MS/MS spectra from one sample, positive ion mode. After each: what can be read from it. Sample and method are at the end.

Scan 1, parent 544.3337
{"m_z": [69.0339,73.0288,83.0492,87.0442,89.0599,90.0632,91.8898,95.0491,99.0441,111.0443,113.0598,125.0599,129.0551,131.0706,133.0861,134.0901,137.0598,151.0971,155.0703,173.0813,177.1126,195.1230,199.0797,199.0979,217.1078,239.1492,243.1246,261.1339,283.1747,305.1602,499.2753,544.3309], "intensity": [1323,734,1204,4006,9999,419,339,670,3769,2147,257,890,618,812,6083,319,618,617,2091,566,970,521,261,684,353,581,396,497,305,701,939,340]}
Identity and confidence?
Ion formula probably C24H50NO12+. Estimated probability 0.75. Retention 229 s.

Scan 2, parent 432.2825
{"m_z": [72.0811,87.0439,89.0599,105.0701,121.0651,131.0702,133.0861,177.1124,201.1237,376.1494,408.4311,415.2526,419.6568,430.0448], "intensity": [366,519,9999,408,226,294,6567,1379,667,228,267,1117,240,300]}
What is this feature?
Assigned ions: 177.1124 C8H17O4+, 133.0861 C6H13O3+, 105.0701 C8H9+, 89.0599 C4H9O2+, 87.0439 C4H7O2+. Likely Nonaethylene glycol, OCCOCCOCCOCCOCCOCCOCCOCCOCCO (C18H38O10, [M+NH4]+). Class: Organooxygen compounds. Estimated probability 0.87. Retention 228 s.
Possible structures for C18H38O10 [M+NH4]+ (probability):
- Nonaethylene glycol, OCCOCCOCCOCCOCCOCCOCCOCCOCCO (0.87)
- something else (0.13)

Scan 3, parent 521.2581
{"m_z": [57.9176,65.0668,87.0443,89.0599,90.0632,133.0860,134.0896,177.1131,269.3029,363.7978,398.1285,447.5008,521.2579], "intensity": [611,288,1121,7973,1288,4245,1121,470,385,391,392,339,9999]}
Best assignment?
Ion C22H42NaO12+, likely [M+Na]+ of C22H42O12; structure open. This ion alone may not settle the call. Estimated probability 0.87. Retention 231 s.

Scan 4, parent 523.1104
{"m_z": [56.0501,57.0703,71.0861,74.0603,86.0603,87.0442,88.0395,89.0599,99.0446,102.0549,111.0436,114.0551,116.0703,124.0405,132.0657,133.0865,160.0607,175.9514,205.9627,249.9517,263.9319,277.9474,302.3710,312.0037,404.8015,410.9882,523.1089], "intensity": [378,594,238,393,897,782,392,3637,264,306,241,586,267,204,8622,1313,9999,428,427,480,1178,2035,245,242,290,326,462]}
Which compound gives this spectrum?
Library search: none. No formula scored well. Retention 324 s.

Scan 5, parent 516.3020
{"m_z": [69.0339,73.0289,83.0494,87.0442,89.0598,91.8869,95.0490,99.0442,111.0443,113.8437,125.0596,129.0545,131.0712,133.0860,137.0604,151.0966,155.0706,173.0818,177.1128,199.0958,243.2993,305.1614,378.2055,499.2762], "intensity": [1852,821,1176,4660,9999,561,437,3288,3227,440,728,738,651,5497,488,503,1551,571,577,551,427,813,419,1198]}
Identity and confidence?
Assigned ions: 133.0860 C6H13O3+, 99.0442 C5H7O2+, 89.0598 C4H9O2+, 87.0442 C4H7O2+. Ion formula probably C22H46NO12+. Estimated probability 0.69. Retention 233 s.
Possible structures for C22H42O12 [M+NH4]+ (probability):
- OCCOCCOCCOCCOC1COC2C(OCCOCCOCCOCCO)COC12 (0.28)
- O=C(CCCCC(=O)OCCOCCOCCOCCO)OCCOCCOCCOCCO (0.06)
- OCCOCCOCCOCCOCCOC1COC2C(OCCOCCOCCO)COC12 (in silico) (0.03)
- something else (0.63)

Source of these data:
Sample origin: Mus musculus
Mass spectrometer: Q Exactive
Study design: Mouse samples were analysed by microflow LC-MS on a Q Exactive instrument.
Preparation in this study: Microflow LC on a Q Exactive.
Method: microflow LC, Q Exactive
Data set: 07192021 samples QE data
Accession: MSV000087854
